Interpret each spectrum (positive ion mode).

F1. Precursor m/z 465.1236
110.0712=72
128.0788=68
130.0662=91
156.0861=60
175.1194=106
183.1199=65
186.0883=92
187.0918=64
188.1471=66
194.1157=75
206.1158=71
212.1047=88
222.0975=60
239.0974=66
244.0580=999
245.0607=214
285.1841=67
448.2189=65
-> Fragments with one fitting formula: 130.0662 C9H8N+. Formula candidates: C20H25N4O5S2+ (score 0.10, explains 92%). Eluted at 3.5 min.

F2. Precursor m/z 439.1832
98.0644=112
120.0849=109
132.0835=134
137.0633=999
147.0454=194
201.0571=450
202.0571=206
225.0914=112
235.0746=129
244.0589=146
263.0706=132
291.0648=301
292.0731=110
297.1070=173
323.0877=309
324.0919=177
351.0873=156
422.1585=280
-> Tentative composition C24H27N2O6+. A better scan would help confirm this. Eluted at 3.8 min.

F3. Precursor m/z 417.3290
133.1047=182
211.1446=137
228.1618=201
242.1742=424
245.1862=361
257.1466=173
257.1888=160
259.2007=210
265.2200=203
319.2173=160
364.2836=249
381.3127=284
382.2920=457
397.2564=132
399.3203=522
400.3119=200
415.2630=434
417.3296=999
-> Losses from the precursor: 2 H2O to 381.3127. Eluted at 4.4 min.

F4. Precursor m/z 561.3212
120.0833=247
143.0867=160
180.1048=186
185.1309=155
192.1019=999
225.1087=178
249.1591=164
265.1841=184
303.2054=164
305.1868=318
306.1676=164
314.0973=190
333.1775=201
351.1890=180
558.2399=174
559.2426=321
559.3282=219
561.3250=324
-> Likely formula C29H44N4O7 ([M+H]+, ion C29H45N4O7+). A better scan would help confirm this. Estimated probability 0.87. Eluted at 4.5 min.
Peaks: 143.0867 C11H11+; 185.1309 C9H17N2O2+; 225.1087 C7H17N2O6+; 303.2054 C13H27N4O4+; 305.1868 C17H25N2O3+; 306.1676 C12H24N3O6+; 333.1775 C13H25N4O6+; 351.1890 C13H27N4O7+; 561.3250 precursor

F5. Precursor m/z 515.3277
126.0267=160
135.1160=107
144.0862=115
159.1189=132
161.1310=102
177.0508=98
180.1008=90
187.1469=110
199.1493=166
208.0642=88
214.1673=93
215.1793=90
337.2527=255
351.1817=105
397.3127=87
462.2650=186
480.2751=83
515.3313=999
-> Fragments with one fitting formula: 159.1189 C12H15+. Eluted at 4.9 min.

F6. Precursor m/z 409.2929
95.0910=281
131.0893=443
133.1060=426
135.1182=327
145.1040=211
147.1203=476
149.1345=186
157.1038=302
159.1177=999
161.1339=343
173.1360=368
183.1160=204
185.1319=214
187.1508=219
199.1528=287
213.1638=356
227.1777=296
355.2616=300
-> The ion is C24H41O5+. Eluted at 5.3 min.

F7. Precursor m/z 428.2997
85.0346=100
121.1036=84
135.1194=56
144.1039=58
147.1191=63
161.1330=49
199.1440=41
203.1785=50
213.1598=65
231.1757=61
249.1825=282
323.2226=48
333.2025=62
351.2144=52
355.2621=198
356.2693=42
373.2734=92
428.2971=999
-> Fragments with one fitting formula: 144.1039 C7H14NO2+. Eluted at 5.3 min.

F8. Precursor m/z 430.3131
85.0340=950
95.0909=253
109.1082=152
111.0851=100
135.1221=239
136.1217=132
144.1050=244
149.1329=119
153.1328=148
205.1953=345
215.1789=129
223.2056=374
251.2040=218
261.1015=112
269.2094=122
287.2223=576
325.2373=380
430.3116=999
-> Fragments with one fitting formula: 149.1329 C11H17+. Eluted at 5.5 min.

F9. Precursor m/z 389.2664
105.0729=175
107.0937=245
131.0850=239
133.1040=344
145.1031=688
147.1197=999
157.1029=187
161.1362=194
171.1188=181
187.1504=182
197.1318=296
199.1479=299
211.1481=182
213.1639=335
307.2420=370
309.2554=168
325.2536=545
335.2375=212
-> The ion is C24H37O4+. Class: Steroids and steroid derivatives. Estimated probability 1.00. Eluted at 6.0 min.
Peaks: 131.0850 C10H11+; 145.1031 C11H13+; 157.1029 C12H13+; 171.1188 C13H15+; 187.1504 C14H19+; 199.1479 C15H19+; 211.1481 C16H19+; 213.1639 C16H21+; 307.2420 C23H31+; 325.2536 C23H33O+; 335.2375 C24H31O+

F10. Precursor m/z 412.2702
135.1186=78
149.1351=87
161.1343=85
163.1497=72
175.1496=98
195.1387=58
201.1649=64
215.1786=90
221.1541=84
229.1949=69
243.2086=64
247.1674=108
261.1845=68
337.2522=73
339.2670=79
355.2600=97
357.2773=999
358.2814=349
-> Fragments with one fitting formula: 163.1497 C12H19+, 161.1343 C12H17+, 135.1186 C10H15+. Eluted at 6.2 min.

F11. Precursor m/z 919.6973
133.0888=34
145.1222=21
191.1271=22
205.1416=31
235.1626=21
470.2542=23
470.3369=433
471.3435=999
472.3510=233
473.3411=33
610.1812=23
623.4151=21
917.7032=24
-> Tentative composition C56H96NaO8+. Estimated probability 0.79. Eluted at 8.0 min.
Peaks: 471.3435 C28H48NaO4+

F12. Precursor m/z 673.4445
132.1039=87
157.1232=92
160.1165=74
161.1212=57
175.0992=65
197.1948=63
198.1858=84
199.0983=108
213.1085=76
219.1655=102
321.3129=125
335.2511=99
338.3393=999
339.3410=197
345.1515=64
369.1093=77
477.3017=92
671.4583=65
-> Fragments with one fitting formula: 132.1039 C6H14NO2+. Eluted at 9.7 min.

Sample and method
Sample origin: Mus musculus
Instrument: maXis 4G
Treatment: taurocholic acid gavage
Time: time point 2
Extract: methanol-water (7:3)
Material: feces
Study: Bile acids gavage experiment
Accession: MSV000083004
